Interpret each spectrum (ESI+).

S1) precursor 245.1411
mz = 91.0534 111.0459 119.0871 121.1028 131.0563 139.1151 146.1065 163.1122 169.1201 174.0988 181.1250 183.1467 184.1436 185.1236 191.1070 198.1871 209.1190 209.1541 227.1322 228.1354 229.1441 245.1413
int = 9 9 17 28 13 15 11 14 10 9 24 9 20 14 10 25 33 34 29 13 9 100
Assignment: Ion formula C12H21O5+; adduct and structure open. This scan alone may not settle the call. Eluted at 189 s.

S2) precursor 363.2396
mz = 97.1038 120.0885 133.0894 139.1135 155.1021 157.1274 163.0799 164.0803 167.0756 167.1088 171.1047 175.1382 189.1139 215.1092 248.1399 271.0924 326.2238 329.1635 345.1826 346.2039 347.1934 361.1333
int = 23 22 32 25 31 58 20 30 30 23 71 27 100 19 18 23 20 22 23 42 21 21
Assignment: Ion formula probably C18H35O7+. The call may need more than this one scan. Some main peaks are unassigned, so the spectrum may be mixed. Eluted at 190 s.

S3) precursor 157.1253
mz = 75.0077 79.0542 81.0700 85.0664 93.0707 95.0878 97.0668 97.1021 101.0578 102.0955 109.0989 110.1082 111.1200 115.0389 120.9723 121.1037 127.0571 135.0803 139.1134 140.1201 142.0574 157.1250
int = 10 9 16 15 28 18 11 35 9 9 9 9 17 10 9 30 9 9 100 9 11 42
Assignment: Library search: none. No confident formula. Losses from the precursor: 2 H2O to 121.1037, CH2O2 to 111.1200. Fragments with one fitting formula: 97.1021 C7H13+, 95.0878 C7H11+. Eluted at 191 s.

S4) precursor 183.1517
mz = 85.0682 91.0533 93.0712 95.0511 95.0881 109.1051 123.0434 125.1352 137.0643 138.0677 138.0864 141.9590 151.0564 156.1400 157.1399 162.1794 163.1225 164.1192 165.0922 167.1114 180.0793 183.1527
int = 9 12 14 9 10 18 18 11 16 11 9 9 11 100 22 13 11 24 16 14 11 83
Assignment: Ion formula C10H19N2O+; adduct and structure open. This scan alone may not settle the call. Eluted at 191 s.

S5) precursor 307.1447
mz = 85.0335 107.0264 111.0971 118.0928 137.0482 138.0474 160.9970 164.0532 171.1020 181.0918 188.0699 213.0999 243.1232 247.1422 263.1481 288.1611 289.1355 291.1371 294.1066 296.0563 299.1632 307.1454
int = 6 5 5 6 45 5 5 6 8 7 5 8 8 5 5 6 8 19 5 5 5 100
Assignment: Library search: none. No confident formula. Losses from the precursor: H2O to 289.1355. Eluted at 192 s.

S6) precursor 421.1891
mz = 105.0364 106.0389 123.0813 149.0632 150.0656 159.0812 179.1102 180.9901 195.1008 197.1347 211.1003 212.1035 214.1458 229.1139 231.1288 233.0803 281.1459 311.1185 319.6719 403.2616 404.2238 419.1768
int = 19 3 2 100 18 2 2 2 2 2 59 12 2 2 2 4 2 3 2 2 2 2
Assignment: Ion formula C22H29O8+; adduct and structure open. This ion alone may not settle the call. Some main peaks are unassigned, so the spectrum may be mixed. Eluted at 198 s.

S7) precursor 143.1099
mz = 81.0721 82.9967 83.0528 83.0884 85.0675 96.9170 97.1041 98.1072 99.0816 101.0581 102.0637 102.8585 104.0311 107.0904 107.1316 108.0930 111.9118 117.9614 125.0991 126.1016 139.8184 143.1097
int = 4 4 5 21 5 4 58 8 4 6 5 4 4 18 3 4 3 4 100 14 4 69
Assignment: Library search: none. No confident formula. Losses from the precursor: H2O to 125.0991, CH2O2 to 97.1041, C2H4O2 to 83.0884. Eluted at 198 s.

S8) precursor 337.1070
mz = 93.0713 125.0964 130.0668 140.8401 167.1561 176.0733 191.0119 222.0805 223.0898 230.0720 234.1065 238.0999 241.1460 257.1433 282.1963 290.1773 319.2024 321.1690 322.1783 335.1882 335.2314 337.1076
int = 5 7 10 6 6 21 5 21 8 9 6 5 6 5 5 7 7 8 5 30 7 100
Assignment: Ion formula probably C18H18NaO5+. This scan alone may not settle the call. Eluted at 203 s.

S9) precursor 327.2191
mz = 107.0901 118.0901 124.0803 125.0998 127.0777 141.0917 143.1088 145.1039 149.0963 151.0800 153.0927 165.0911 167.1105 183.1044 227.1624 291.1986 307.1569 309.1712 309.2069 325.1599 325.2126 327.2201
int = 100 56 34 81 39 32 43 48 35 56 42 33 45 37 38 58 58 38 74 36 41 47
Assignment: Ion formula probably C18H31O5+. Some main peaks are unassigned, so the spectrum may be mixed. Eluted at 203 s.

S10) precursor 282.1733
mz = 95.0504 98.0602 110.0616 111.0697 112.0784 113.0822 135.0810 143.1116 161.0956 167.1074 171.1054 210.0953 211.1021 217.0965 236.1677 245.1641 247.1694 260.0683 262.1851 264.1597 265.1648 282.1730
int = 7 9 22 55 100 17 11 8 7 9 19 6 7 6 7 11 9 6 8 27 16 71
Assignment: Ion formula probably C15H24NO4+. Eluted at 205 s.

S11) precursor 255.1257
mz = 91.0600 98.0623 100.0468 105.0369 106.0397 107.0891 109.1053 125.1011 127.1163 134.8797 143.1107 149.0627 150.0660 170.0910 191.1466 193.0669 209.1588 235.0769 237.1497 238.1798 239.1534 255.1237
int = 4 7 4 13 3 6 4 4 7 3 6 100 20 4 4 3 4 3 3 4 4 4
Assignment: Ion C13H19O5+, likely [M+H]+ of C13H18O5; structure open. This scan alone may not settle the call. Estimated probability 0.71. Eluted at 205 s.
Annotated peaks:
  149.0627 C9H9O2+
  255.1237 precursor
Candidates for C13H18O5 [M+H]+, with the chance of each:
  2-[2-(2-hydroxyethoxy)ethoxy]ethyl benzoate, O=C(OCCOCCOCCO)c1ccccc1 14%
  not listed 86%

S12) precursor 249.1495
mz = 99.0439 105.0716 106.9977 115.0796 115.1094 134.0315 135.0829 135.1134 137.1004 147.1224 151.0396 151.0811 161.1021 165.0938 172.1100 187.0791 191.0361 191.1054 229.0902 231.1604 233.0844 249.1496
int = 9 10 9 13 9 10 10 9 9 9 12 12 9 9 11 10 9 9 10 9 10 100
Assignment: Ion formula probably C15H21O3+. This scan alone may not settle the call. Eluted at 205 s.

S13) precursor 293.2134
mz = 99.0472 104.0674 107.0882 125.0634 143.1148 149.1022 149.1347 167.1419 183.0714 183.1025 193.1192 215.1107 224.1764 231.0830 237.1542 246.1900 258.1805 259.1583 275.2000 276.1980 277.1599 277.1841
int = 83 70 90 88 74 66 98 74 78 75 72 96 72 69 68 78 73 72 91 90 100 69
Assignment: Ion formula probably C18H29O3+. Some main peaks are unassigned, so the spectrum may be mixed. Eluted at 207 s.

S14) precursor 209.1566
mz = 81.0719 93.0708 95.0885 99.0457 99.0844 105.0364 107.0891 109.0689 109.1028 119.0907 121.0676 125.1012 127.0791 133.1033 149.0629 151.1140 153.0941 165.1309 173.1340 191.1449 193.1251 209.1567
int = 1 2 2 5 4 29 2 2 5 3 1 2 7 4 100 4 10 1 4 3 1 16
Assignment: Ion formula C13H21O2+; adduct and structure open. This scan alone may not settle the call. Some main peaks are unassigned, so the spectrum may be mixed. Eluted at 207 s.

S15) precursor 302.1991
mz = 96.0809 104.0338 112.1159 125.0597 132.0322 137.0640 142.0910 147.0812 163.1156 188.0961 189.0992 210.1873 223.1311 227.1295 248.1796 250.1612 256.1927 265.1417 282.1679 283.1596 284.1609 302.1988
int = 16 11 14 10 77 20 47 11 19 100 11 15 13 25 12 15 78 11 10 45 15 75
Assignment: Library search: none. No confident formula. Losses from the precursor: CH2O2 to 256.1927. Eluted at 208 s.

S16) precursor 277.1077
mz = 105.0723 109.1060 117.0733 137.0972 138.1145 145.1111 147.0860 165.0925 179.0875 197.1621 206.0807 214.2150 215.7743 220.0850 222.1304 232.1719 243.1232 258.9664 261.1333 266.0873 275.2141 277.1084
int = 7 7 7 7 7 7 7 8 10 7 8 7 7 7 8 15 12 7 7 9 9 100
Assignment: Ion formula probably C13H18NaO5+. This ion alone may not settle the call. Eluted at 208 s.

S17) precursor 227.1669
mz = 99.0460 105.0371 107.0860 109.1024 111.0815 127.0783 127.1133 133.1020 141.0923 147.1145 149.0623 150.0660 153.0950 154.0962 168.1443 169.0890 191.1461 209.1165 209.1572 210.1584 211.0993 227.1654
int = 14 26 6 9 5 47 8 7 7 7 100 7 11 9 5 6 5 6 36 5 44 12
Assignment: Ion formula probably C13H23O3+. This scan alone may not settle the call. Some main peaks are unassigned, so the spectrum may be mixed. Eluted at 208 s.

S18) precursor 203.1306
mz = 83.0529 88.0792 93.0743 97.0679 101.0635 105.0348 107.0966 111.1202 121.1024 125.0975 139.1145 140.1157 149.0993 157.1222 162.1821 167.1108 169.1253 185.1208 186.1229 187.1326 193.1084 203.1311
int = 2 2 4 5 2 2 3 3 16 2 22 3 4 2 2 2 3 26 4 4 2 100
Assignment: Ion formula C10H19O4+; adduct and structure open. This scan alone may not settle the call. Estimated probability 0.98. Eluted at 210 s.
Annotated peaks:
  105.0348 C7H5O+ (loss of C3H14O3)
  121.1024 C9H13+ (loss of CH6O4)
  125.0975 C8H13O+ (loss of C2H6O3)
  139.1145 C9H15O+ (loss of CH2O2 + H2O)
  157.1222 C9H17O2+ (loss of CH2O2)
  185.1208 C10H17O3+ (loss of H2O)
  203.1311 precursor

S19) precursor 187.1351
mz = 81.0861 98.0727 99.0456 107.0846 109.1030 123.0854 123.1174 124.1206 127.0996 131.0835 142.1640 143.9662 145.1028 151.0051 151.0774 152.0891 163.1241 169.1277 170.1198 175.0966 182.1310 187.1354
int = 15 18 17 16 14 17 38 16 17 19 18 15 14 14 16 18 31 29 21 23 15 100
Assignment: Ion formula probably C10H19O3+. Eluted at 214 s.

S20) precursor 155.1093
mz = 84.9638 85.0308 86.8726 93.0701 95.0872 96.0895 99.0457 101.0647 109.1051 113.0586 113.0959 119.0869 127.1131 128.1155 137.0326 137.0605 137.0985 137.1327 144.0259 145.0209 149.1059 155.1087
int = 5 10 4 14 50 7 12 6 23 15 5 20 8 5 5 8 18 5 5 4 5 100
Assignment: Ion C9H15O2+, likely [M+H]+ of C9H14O2; structure open. Class: Lactones. This scan alone may not settle the call. Estimated probability 0.88. Eluted at 215 s.
Annotated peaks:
  85.0308 C4H5O2+ (loss of C5H10)
  93.0701 C7H9+ (loss of C2H6O2)
  95.0872 C7H11+ (loss of C2H4O2)
  99.0457 C5H7O2+ (loss of C4H8)
  113.0959 C7H13O+ (loss of C2H2O)
  119.0869 C9H11+ (loss of 2 H2O)
  127.1131 C8H15O+ (loss of CO)
  137.0985 C9H13O+ (loss of H2O)
  155.1087 precursor
Candidates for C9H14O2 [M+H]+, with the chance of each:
  Octahydrocoumarin, trans-(-)-, O=C1CCC2CCCCC2O1 27%
  5-pent-1-enyloxolan-2-one, CCCC=CC1CCC(=O)O1 15%
  5-(3-methylbut-1-enyl)oxolan-2-one, CC(C)C=CC1CCC(=O)O1 4%
  not listed 54%

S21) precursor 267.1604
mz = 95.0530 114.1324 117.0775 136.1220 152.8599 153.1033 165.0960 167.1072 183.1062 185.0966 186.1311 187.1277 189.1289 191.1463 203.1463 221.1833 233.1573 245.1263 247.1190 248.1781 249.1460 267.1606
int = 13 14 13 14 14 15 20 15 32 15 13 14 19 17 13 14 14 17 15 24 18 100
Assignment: Ion formula probably C15H23O4+. Some main peaks are unassigned, so the spectrum may be mixed. Eluted at 215 s.

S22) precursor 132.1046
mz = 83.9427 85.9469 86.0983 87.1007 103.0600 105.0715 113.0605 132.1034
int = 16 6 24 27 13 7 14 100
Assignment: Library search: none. No confident formula. Losses from the precursor: CH2O2 to 86.0983. Fragments with one fitting formula: 86.0983 C5H12N+. Often a marker: 86.0983 (leucine or isoleucine immonium); isomers are possible. Eluted at 216 s.

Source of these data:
Organism or sample type: Homo sapiens
Mass spectrometer: maXis
Preparation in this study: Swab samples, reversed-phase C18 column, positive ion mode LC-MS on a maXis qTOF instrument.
Sample: material: swab, mouth; method: C18 column, positive mode, maXis
Dataset: Surferbiome Morocco
MassIVE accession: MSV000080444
